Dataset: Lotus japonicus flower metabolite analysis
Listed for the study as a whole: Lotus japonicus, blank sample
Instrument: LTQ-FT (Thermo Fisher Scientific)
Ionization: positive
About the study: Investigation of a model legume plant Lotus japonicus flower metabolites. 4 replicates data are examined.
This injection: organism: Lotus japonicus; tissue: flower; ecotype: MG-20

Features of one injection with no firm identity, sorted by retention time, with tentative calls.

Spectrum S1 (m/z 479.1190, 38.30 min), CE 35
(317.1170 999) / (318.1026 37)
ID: Ion formula C22H23O12+; adduct and structure open. A better scan would help confirm this.

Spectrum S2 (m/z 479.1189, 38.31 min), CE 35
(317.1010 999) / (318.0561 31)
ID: Ion formula C22H23O12+; adduct and structure open. A better scan would help confirm this.
Peaks:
317.1010 = C17H17O6+

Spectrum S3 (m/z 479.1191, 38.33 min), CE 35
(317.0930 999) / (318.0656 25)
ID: Ion formula C22H23O12+; adduct and structure open. A better scan would help confirm this. Some main peaks are unassigned, so the spectrum may be mixed.
